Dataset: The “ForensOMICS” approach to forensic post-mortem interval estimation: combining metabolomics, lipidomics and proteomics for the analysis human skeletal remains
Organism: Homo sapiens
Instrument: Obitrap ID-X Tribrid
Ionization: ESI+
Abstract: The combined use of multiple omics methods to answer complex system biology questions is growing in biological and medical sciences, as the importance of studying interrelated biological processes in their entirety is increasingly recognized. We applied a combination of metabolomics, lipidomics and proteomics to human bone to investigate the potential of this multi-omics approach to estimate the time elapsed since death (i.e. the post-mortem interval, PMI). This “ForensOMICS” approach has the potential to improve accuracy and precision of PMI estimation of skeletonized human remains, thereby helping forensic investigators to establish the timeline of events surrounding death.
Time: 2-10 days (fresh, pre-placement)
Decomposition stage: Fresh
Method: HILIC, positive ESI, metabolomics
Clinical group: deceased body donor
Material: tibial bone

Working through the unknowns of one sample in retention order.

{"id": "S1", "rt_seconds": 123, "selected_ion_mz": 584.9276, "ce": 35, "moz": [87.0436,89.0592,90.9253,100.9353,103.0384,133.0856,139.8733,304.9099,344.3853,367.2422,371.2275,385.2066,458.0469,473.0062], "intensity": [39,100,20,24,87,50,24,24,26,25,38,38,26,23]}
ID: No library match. No confident formula.

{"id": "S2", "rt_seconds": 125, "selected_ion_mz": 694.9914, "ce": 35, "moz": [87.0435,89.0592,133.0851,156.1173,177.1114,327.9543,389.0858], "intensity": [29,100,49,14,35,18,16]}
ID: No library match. No confident formula.

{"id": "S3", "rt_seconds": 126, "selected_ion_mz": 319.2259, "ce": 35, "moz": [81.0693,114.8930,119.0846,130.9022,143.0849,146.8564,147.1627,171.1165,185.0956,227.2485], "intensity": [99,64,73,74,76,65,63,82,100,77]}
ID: Ion formula probably C20H31O3+. Much of the strong signal is not assigned to this ion.

{"id": "S4", "rt_seconds": 127, "selected_ion_mz": 363.2191, "precursor_charge": "1+", "ce": 35, "moz": [71.0851,73.0280,77.0052,85.1007,104.0164,105.0000,113.0417,124.8442,137.9156,177.0210,195.0318,211.1475,278.8029,327.8789,332.3223,363.2187], "intensity": [28,83,4,20,2,100,2,3,3,16,3,3,2,3,2,3], "ion": ["C5H11+","C3H5O2+","C2H5OS+","C6H13+","","C3H5O2S+","","","","C6H9O4S+ (C12H26O lost)","","","","","","C18H35O5S+ precursor"]}
ID: Ion formula probably C18H35O5S+. A better scan would help confirm this. Confidence 0.78.
Possible structures for C18H34O5S [M+H]+ (probability): CCCCCCCCCCCCOC(=O)CCS(=O)CCC(=O)O (in silico): 12% | something else: 88%

{"id": "S5", "rt_seconds": 129, "selected_ion_mz": 195.1375, "ce": 35, "moz": [54.0335,55.0539,57.0695,67.0538,69.0329,69.0696,79.0537,81.0694,85.0644,89.0592,91.0536,93.0023,93.0695,101.0592,105.0693,107.0849,112.8754,115.0944,133.0849,136.0864,136.9859,137.0102,144.0925,146.9600,154.0966], "intensity": [25,31,17,42,10,10,11,36,22,100,17,10,27,19,21,17,11,10,10,43,14,11,19,12,11], "ion": ["","C4H7+ (C8H12O2 lost)","C4H9+ (C8H10O2 lost)","C5H7+ (C7H12O2 lost)","C4H5O+ (C8H14O lost)","C5H9+ (C7H10O2 lost)","C6H7+ (C6H12O2 lost)","C6H9+ (C6H10O2 lost)","C5H9O+ (C7H10O lost)","","C7H7+ (C5H12O2 lost)","","C7H9+ (C5H10O2 lost)","C5H9O2+ (C7H10 lost)","C8H9+ (C4H10O2 lost)","C8H11+ (C4H8O2 lost)","","","","","","","C11H12+•","",""]}
ID: C12H19O2+; most likely C12H18O2 as [M+H]+. No structure assigned. Confidence 0.79. The spectrum may be mixed.

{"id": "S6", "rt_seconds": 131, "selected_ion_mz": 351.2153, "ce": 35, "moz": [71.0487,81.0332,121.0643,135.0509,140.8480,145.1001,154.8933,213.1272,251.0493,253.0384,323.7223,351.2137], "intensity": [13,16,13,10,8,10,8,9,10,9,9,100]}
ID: A weak lead: FA 20:5;O3, C20H30O5, [M+H]+.

{"id": "S7", "rt_seconds": 131, "selected_ion_mz": 155.1059, "ce": 35, "moz": [55.0539,56.8910,67.0539,81.0693,109.1007,130.8560,142.8328], "intensity": [37,13,100,19,24,15,13], "ion": ["C4H7+ (C5H8O2 lost)","","C5H7+ (C4H8O2 lost)","C6H9+ (C3H6O2 lost)","C8H13+ (CH2O2 lost)","",""]}
ID: C9H15O2+; most likely C9H14O2 as [M+H]+. No structure assigned. Confidence 0.85.

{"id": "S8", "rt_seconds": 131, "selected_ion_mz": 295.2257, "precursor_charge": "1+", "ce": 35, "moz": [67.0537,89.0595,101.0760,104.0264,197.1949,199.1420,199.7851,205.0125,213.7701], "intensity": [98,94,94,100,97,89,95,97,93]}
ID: Ion formula probably C18H31O3+. Much of the strong signal is not assigned to this ion.

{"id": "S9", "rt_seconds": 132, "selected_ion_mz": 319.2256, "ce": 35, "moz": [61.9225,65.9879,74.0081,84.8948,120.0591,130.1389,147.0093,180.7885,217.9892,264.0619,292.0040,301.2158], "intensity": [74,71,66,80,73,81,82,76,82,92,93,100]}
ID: Ion formula probably C20H31O3+. Much of the strong signal is not assigned to this ion.

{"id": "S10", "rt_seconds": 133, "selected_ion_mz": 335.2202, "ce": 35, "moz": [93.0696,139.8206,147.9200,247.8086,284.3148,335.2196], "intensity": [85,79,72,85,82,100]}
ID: Ion formula probably C20H31O4+. Much of the strong signal is not assigned to this ion.

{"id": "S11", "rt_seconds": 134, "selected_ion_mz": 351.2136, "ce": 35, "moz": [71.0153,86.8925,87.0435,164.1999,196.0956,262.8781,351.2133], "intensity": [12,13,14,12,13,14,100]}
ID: Ion formula C18H32NaO5+; adduct and structure open. This ion alone may not settle the call.

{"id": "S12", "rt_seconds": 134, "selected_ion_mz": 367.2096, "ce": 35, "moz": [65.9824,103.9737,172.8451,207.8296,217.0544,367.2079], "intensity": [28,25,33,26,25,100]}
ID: Ion formula probably C20H31O6+. A better scan would help confirm this.

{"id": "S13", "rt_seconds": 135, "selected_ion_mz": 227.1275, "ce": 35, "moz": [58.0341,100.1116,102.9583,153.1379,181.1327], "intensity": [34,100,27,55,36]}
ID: Ion formula C12H19O4+; adduct and structure open. A better scan would help confirm this. Much of the strong signal is not assigned to this ion.

{"id": "S14", "rt_seconds": 136, "selected_ion_mz": 298.3459, "precursor_charge": "1+", "ce": 35, "moz": [57.0695,62.9316,62.9440,74.0959,87.0436,95.0847,128.1252,298.3456], "intensity": [2,1,2,11,4,2,2,100], "ion": ["C4H9+","","","C4H12N+","","","","C20H44N+ precursor"]}
ID: [M]+ of C20H44N; probably Ethyl-hexadecyl-dimethylammonium, CCCCCCCCCCCCCCCC[N+](C)(C)CC or a near isomer. Likely class: Organonitrogen compounds. Confidence 0.76.
Possible structures for C20H44N [M]+ (probability): Ethyl-hexadecyl-dimethylammonium, CCCCCCCCCCCCCCCC[N+](C)(C)CC: 76% | something else: 24%

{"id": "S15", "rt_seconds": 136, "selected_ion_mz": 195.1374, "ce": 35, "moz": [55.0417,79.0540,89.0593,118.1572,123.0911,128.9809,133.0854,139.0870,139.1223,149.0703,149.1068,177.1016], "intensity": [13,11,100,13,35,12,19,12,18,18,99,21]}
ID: C12H19O2+; most likely C12H18O2 as [M+H]+. No structure assigned. Much of the strong signal is not assigned to this ion.

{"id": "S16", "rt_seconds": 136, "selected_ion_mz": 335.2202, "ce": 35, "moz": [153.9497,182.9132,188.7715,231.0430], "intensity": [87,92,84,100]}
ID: Ion formula probably C20H31O4+. Much of the strong signal is not assigned to this ion.

{"id": "S17", "rt_seconds": 137, "selected_ion_mz": 256.2991, "precursor_charge": "1+", "ce": 35, "moz": [58.0648,72.0804,86.9033,100.1366,128.0696,130.9140,188.0800,201.0151,219.7595], "intensity": [100,30,13,14,21,14,13,14,13], "ion": ["C3H8N+ (C14H30 lost)","C4H10N+ (C13H28 lost)","","","","","","",""]}
ID: [M]+ of C17H38N; probably Trimethyltetradecylammonium, CCCCCCCCCCCCCC[N+](C)(C)C or a near isomer. A better scan would help confirm this. Confidence 0.88.
Possible structures for C17H38N [M]+ (probability): Trimethyltetradecylammonium, CCCCCCCCCCCCCC[N+](C)(C)C: 88% | something else: 12%

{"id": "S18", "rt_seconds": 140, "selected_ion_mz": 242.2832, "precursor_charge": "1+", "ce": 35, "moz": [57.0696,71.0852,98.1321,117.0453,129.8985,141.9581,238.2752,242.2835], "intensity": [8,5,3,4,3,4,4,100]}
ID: Ion formula C16H36N+; adduct and structure open.

{"id": "S19", "rt_seconds": 143, "selected_ion_mz": 409.3053, "precursor_charge": "1+", "ce": 35, "moz": [83.0600,83.0851,84.0439,103.0477,110.1388,129.0651,130.0493,147.0758,176.2049,188.9844,265.2524,294.9947], "intensity": [11,7,22,6,7,37,100,32,6,7,7,6], "ion": ["C4H7N2+","C6H11+","C4H6NO+","","","C5H9N2O2+","C5H8NO3+","C5H11N2O3+","","","",""]}
ID: A weak lead: FA 18:2 amide of glutamine, C23H40N2O4, [M+H]+. Confidence 0.52.
